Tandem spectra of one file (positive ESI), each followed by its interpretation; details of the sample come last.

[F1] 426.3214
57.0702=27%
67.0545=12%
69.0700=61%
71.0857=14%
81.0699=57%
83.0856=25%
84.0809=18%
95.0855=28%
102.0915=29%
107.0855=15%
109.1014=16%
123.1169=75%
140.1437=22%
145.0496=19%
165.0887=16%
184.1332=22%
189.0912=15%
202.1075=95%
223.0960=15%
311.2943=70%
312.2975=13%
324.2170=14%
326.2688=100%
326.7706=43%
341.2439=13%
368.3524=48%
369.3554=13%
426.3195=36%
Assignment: Best ion formula, uncertain: C24H44NO5+. Estimated probability 0.68. It comes off at 482 s.
Peaks: m/z 57.0702 C4H9+; m/z 67.0545 C5H7+; m/z 69.0700 C5H9+; m/z 71.0857 C5H11+; m/z 81.0699 C6H9+; m/z 83.0856 C6H11+; m/z 84.0809 C5H10N+; m/z 95.0855 C7H11+; m/z 102.0915 C5H12NO+; m/z 107.0855 C8H11+; m/z 109.1014 C8H13+; m/z 123.1169 C9H15+; m/z 140.1437 C9H18N+; m/z 145.0496 C6H9O4+; m/z 184.1332 C10H18NO2+; m/z 189.0912 C12H13O2+; m/z 202.1075 C9H16NO4+; m/z 223.0960 C12H15O4+; m/z 311.2943 C20H39O2+; m/z 324.2170 C18H30NO4+; m/z 326.2688 C19H36NO3+; m/z 426.3195 precursor

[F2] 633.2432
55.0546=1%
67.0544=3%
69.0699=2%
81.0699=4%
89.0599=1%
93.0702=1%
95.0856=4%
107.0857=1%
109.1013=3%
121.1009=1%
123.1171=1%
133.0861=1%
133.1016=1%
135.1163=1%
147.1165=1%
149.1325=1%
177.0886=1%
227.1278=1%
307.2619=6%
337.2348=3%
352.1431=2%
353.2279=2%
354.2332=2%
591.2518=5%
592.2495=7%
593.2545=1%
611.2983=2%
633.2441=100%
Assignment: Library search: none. No confident formula. Small ions: 149.1325 C11H17+, 147.1165 C11H15+, 135.1163 C10H15+, 133.1016 C10H13+, 133.0861 C6H13O3+, 123.1171 C9H15+, 121.1009 C9H13+, 109.1013 C8H13+, 107.0857 C8H11+, 95.0856 C7H11+, 93.0702 C7H9+, 89.0599 C4H9O2+, 81.0699 C6H9+, 69.0699 C5H9+, 67.0544 C5H7+, 55.0546 C4H7+. Possible markers: 133.0861 (polyethylene glycol unit), 89.0599 (polyethylene glycol unit). It comes off at 484 s.

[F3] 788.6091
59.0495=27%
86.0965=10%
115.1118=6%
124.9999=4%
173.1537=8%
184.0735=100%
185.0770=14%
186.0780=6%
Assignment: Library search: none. No confident formula. Small ions: 173.1537 C10H21O2+, 115.1118 C7H15O+, 86.0965 C5H12N+, 59.0495 C3H7O+. It comes off at 486 s.

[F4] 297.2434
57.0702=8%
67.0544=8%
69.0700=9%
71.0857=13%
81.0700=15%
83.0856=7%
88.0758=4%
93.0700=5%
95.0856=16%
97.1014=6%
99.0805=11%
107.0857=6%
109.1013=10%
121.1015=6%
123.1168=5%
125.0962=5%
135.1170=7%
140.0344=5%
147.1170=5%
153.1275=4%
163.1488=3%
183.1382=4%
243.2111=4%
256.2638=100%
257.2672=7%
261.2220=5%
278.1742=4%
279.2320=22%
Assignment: Ion formula C18H33O3+; adduct and structure open. Much of the strong signal is not assigned to this ion. It comes off at 492 s.

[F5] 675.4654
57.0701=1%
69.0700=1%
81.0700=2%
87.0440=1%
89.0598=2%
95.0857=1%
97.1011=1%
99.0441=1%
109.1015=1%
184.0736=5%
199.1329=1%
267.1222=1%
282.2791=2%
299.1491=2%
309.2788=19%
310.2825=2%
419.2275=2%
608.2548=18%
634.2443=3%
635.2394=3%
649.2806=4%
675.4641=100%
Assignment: Ion formula C34H68NaO11+; adduct and structure open. Another ion of the same compound would help confirm this. It comes off at 499 s.

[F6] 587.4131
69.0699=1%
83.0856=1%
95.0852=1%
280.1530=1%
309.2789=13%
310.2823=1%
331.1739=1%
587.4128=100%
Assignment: [M+Na]+ of C30H60O9; a weak lead is CCCCCCCCCCCCCCCC(=O)OCCOCCOCCOCCOCCOCCOCCO or something close to it. Another ion of the same compound would help confirm this. Estimated probability 0.61. It comes off at 502 s.
Peaks: m/z 69.0699 C5H9+; m/z 95.0852 C7H11+; m/z 309.2789 C20H37O2+; m/z 331.1739 C14H28NaO7+; m/z 587.4128 precursor

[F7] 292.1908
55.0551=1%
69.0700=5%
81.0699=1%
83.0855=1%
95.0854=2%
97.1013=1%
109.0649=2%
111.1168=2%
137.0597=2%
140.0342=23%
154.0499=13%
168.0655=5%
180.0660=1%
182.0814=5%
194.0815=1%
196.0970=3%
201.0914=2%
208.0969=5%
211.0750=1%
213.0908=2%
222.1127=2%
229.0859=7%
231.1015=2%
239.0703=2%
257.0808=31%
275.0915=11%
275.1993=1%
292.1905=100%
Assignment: Likely formula C17H25NO3 ([M+H]+, ion C17H26NO3+). Estimated probability 0.95. It comes off at 511 s.
Chance of each structure for C17H25NO3 [M+H]+: Fusaricide, CCC1Oc2ccn(O)c(=O)c2C2C(C)CC(C)CC12C 0.22; Chromenopyridin A, COn1ccc2c(c1=O)C1C(C)CC(C)CC1(C)C(C)O2 0.03; CCC1CC(C)CC2(C)C(C)Oc3ccn(O)c(=O)c3C12 (in silico) 0.03; something else 0.72
Peaks: m/z 69.0700 C5H9+; m/z 81.0699 C6H9+; m/z 95.0854 C7H11+; m/z 97.1013 C7H13+; m/z 109.0649 C7H9O+; m/z 111.1168 C8H15+; m/z 137.0597 C8H9O2+; m/z 140.0342 C6H6NO3+; m/z 154.0499 C7H8NO3+; m/z 168.0655 C8H10NO3+; m/z 180.0660 C9H10NO3+; m/z 182.0814 C9H12NO3+; m/z 194.0815 C10H12NO3+ (C7H14 lost); m/z 196.0970 C10H14NO3+ (C7H12 lost); m/z 208.0969 C11H14NO3+ (C6H12 lost); m/z 222.1127 C12H16NO3+ (C5H10 lost); m/z 292.1905 precursor

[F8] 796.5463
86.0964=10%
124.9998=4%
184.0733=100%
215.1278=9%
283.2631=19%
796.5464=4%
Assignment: Likely formula C44H78NO9P ([M+H]+, ion C44H79NO9P+). Likely class: Glycerophospholipids. Estimated probability 0.78. It comes off at 529 s.
Peaks: m/z 86.0964 C5H12N+; m/z 124.9998 C2H6O4P+; m/z 184.0733 C5H15NO4P+; m/z 215.1278 C11H19O4+; m/z 283.2631 C18H35O2+; m/z 796.5464 precursor

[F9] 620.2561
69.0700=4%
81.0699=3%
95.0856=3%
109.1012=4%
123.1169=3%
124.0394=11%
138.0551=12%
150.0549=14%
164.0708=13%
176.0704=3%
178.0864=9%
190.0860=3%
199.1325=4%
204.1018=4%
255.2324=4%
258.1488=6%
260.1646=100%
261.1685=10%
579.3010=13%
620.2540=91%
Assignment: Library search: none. Formula candidates: C27H42NO15+ (88% of fragment height). Small ions: 138.0551 C7H8NO2+, 124.0394 C6H6NO2+. It comes off at 535 s.

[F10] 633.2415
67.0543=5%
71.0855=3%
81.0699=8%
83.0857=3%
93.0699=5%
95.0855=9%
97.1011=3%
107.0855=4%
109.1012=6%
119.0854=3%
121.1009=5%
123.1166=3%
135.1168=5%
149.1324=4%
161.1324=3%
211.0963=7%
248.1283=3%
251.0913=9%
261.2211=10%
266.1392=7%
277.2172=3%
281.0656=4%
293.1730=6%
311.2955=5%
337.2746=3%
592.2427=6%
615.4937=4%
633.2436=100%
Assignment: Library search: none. Formula candidates: C26H41N4O12S+ (96% of fragment height). Small ions: 161.1324 C12H17+, 149.1324 C11H17+, 135.1168 C10H15+, 123.1166 C9H15+, 121.1009 C9H13+, 119.0854 C9H11+, 109.1012 C8H13+, 107.0855 C8H11+, 97.1011 C7H13+, 95.0855 C7H11+, 93.0699 C7H9+, 83.0857 C6H11+, 81.0699 C6H9+, 71.0855 C5H11+, 67.0543 C5H7+. It comes off at 542 s.

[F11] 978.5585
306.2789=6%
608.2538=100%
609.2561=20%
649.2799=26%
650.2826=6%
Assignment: Best ion formula, uncertain: C48H82NO19+. The selected precursor is its M+2 isotope peak. Estimated probability 0.63. It comes off at 555 s.

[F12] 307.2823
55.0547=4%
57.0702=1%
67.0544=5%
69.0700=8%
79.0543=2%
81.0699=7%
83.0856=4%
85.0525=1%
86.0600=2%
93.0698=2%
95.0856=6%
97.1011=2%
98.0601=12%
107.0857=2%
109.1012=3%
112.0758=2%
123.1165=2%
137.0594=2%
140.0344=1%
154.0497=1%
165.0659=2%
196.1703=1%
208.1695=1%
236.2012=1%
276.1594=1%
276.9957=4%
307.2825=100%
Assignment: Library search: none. No confident formula. Small ions: 107.0857 C8H11+, 98.0601 C5H8NO+, 97.1011 C7H13+, 95.0856 C7H11+, 93.0698 C7H9+, 86.0600 C4H8NO+, 83.0856 C6H11+, 81.0699 C6H9+, 79.0543 C6H7+, 69.0700 C5H9+, 67.0544 C5H7+, 57.0702 C4H9+, 55.0547 C4H7+. It comes off at 571 s.

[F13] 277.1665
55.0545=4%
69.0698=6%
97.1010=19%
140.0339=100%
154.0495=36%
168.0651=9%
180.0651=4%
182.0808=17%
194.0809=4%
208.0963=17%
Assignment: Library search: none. No confident formula. Small ions: 97.1010 C7H13+, 69.0698 C5H9+. It comes off at 578 s.

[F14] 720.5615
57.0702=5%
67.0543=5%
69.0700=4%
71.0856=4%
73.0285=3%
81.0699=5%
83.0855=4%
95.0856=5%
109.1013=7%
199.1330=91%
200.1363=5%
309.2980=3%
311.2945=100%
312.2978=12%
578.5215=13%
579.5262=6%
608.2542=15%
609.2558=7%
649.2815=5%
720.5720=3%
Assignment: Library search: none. No confident formula. Small ions: 109.1013 C8H13+, 81.0699 C6H9+, 57.0702 C4H9+. It comes off at 588 s.

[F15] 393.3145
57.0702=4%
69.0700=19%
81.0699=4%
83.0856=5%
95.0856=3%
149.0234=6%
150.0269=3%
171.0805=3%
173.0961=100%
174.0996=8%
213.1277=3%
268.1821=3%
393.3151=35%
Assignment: Likely formula C28H40O ([M+H]+, ion C28H41O+). Estimated probability 0.90. It comes off at 589 s.
Chance of each structure for C28H40O [M+H]+: ergosta-4,6,8,22-tetraen-3-one, CC(C)C(C)C=CC(C)C1CCC2C3=C(CCC21C)C1(C)CCC(=O)C=C1C=C3 0.30; Cc1c2c(cc3c1CCC1(C)C3CCC1C(C)C=CC(C)C(C)C)CCC(=O)C2 (in silico) 0.03; something else 0.67
Peaks: m/z 69.0700 C5H9+; m/z 83.0856 C6H11+; m/z 173.0961 C12H13O+; m/z 393.3151 precursor

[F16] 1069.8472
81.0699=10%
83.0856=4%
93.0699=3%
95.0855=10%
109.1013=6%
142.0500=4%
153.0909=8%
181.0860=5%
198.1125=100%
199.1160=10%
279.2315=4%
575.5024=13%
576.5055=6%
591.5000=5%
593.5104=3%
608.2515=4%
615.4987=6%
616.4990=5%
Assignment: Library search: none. No confident formula. Small ions: 109.1013 C8H13+, 95.0855 C7H11+, 81.0699 C6H9+. It comes off at 591 s.

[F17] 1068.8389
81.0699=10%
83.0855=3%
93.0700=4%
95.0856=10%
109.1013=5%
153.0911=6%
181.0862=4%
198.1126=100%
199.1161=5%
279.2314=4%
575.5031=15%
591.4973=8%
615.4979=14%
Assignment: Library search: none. No confident formula. Small ions: 109.1013 C8H13+, 95.0856 C7H11+, 81.0699 C6H9+. It comes off at 617 s.

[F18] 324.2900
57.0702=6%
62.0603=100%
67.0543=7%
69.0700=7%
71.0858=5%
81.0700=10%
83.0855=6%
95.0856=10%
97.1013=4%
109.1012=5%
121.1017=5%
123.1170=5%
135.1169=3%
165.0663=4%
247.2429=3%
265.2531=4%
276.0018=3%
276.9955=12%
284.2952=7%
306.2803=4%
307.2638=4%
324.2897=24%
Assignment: A weak lead: NAE 18:2, C20H37NO2, [M+H]+. Estimated probability 0.68. It comes off at 628 s.
Peaks: m/z 57.0702 C4H9+; m/z 62.0603 C2H8NO+; m/z 67.0543 C5H7+; m/z 69.0700 C5H9+; m/z 71.0858 C5H11+; m/z 81.0700 C6H9+; m/z 83.0855 C6H11+; m/z 95.0856 C7H11+; m/z 109.1012 C8H13+; m/z 121.1017 C9H13+; m/z 123.1170 C9H15+; m/z 265.2531 C18H33O+ (C2H5NO lost); m/z 307.2638 C20H35O2+ (NH3 lost); m/z 324.2897 precursor

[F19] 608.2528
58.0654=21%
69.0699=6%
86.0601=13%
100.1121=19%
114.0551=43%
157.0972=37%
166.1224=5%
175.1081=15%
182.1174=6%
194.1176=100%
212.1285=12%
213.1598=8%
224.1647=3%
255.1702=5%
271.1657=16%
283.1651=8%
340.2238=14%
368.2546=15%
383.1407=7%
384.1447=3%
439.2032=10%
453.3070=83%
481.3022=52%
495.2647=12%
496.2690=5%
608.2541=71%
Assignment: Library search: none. No confident formula. Small ions: 166.1224 C10H16NO+, 157.0972 C7H13N2O2+, 114.0551 C5H8NO2+, 100.1121 C6H14N+, 86.0601 C4H8NO+, 69.0699 C5H9+, 58.0654 C3H8N+. It comes off at 660 s.

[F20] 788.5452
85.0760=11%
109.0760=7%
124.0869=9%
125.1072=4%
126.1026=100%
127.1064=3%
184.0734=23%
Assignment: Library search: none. No confident formula. Small ions: 126.1026 C6H12N3+, 124.0869 C6H10N3+, 109.0760 C6H9N2+, 85.0760 C4H9N2+. It comes off at 677 s.

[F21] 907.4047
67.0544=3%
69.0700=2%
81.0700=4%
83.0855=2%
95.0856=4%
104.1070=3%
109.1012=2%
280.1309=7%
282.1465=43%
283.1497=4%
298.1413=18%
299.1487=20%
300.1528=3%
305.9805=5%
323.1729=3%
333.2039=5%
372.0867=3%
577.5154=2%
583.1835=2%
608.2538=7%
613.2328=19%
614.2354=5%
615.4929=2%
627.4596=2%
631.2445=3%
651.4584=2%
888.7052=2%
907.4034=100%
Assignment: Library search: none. No confident formula. Small ions: 104.1070 C5H14NO+, 95.0856 C7H11+, 81.0700 C6H9+, 67.0544 C5H7+. It comes off at 723 s.

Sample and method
Acquired on: Q Exactive
Extract: ethyl acetate
Run type: medium control
Material: fungal culture extract
Method: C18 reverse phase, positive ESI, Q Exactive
Time: 3 weeks
Title: Chemical and Genetic Fungal Diversity
Accession: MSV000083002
